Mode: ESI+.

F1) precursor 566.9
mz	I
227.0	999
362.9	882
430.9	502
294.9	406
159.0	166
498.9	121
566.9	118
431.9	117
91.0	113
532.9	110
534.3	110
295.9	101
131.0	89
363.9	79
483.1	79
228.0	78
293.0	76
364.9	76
Reads as inorganic or metal-containing ion. Confidence 0.80. RT 10.9 min.

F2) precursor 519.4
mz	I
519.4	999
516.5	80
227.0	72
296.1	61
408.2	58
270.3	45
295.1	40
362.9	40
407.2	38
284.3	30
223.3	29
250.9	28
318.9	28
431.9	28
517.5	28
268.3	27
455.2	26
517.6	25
Tentative composition C29H52NaO6+. This scan alone may not settle the call. RT 11.2 min.

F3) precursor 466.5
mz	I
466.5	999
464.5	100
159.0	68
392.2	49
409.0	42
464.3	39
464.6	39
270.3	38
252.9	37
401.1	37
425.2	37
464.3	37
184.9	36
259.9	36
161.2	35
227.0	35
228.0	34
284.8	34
Tentative composition C32H68N+. This scan alone may not settle the call. RT 11.2 min.

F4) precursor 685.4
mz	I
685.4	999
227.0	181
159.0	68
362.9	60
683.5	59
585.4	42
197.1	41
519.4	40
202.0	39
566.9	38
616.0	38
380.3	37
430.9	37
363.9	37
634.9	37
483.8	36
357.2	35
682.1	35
Tentative composition C42H63NaO4P+. This ion alone may not settle the call. RT 11.3 min.

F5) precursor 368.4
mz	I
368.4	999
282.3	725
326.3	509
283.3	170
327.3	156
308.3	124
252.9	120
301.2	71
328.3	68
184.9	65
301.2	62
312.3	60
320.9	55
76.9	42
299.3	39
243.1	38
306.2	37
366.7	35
Tentative composition C23H46NO2+. Confidence 0.78. RT 11.4 min.

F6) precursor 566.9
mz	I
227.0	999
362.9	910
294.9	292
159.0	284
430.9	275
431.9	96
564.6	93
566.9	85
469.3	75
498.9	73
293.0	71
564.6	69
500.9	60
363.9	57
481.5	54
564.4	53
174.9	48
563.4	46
Reads as inorganic or metal-containing ion. Confidence 0.80. RT 11.4 min.

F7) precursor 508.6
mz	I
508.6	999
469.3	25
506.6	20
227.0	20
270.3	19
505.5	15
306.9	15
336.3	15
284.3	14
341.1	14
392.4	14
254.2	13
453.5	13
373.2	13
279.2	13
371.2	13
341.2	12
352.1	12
Tentative composition C35H74N+. This scan alone may not settle the call. RT 11.5 min.

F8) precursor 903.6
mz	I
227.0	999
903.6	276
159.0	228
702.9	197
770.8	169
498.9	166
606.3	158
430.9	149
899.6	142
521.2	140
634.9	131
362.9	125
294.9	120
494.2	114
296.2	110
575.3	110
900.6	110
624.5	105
Tentative composition C55H75N4O7+. This scan alone may not settle the call. RT 11.6 min.

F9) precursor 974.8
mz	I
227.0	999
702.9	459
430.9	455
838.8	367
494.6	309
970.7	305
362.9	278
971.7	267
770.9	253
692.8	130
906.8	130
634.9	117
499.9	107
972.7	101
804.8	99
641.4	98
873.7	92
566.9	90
Tentative composition C63H108NO6+. RT 11.6 min.

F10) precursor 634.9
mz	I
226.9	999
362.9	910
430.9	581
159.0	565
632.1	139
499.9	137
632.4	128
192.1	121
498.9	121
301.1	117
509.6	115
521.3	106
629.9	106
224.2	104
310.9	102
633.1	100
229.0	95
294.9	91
Reads as inorganic or metal-containing ion. Confidence 0.80. RT 11.8 min.

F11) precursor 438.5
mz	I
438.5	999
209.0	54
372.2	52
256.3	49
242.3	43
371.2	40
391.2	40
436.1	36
Tentative composition C30H64N+. This scan alone may not settle the call. RT 11.8 min.

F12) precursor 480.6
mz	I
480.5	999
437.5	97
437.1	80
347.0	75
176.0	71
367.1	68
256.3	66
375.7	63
Tentative composition C33H70N+. This scan alone may not settle the call. RT 11.9 min.

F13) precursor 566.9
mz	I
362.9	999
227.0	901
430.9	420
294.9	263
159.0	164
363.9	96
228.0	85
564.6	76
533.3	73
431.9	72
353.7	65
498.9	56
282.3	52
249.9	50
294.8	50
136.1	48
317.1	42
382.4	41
Reads as inorganic or metal-containing ion. Confidence 0.80. RT 12.0 min.

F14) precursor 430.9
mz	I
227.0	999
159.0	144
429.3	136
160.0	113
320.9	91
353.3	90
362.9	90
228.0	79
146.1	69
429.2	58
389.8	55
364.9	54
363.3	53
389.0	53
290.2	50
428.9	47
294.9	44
Reads as inorganic or metal-containing ion. Confidence 0.80. RT 12.1 min.

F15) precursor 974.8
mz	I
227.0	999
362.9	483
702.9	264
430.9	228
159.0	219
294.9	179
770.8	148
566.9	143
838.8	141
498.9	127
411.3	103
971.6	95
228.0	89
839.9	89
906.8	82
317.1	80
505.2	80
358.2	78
Tentative composition C63H108NO6+. This scan alone may not settle the call. RT 12.1 min.

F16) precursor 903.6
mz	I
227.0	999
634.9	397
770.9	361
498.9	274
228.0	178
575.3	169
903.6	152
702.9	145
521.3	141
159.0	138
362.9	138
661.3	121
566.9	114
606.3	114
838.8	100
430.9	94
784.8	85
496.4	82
Tentative composition C55H75N4O7+. This scan alone may not settle the call. RT 12.1 min.

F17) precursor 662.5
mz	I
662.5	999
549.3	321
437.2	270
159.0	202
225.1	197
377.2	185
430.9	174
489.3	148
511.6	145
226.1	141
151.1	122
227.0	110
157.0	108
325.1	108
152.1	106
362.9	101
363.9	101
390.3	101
Tentative composition C42H65NO3P+. This ion alone may not settle the call. RT 12.2 min.

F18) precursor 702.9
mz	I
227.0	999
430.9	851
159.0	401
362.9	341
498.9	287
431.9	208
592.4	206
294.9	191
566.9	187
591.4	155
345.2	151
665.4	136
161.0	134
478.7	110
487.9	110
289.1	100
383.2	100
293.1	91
Probably not a sample metabolite as such: salt cluster ion, C10H6O16F6Na9+. Confidence 0.91. RT 12.3 min.

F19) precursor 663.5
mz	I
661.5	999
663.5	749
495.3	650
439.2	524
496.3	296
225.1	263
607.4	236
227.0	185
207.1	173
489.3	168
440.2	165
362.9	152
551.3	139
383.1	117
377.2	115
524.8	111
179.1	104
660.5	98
Tentative composition C42H64O4P+. Confidence 0.69. RT 12.3 min.
Structure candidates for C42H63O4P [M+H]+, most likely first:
  Tris(2,4-di-tert-butylphenyl)phosphate, CC(C)(C)c1ccc(OP(=O)(Oc2ccc(C(C)(C)C)cc2C(C)(C)C)Oc2ccc(C(C)(C)C)cc2C(C)(C)C)c(C(C)(C)C)c1: 0.20
  tris(2,6-ditert-butylphenyl) phosphate, CC(C)(C)c1cccc(C(C)(C)C)c1OP(=O)(Oc1c(C(C)(C)C)cccc1C(C)(C)C)Oc1c(C(C)(C)C)cccc1C(C)(C)C: 0.04
  something else: 0.76

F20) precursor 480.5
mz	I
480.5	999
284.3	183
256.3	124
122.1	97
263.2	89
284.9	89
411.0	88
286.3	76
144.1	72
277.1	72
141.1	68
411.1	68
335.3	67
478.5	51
Tentative composition C32H66NO+. This scan alone may not settle the call. RT 12.4 min.

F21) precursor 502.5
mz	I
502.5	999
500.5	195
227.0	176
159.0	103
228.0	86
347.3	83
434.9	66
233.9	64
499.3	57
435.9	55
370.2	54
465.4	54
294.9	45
Tentative composition C32H65NNaO+. This ion alone may not settle the call. RT 12.4 min.

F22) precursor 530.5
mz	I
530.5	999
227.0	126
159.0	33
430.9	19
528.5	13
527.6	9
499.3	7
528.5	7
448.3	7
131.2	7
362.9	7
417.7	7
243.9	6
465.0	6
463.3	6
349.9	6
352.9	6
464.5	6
Tentative composition C34H69NNaO+. This ion alone may not settle the call. RT 12.4 min.

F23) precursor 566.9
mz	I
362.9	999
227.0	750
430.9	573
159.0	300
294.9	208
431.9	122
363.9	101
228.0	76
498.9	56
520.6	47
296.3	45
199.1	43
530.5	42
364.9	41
Reads as inorganic or metal-containing ion. Confidence 0.80. RT 12.5 min.

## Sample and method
Organism: Cyanobacteria
Instrument: maXis
Preparation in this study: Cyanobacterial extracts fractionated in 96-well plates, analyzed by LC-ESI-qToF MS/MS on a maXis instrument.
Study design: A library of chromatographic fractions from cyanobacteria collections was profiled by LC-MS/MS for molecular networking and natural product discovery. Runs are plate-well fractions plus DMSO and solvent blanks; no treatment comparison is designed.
Sample metadata: method: LC-ESI-qToF MS/MS, maXis
Title: Cyanobacteria
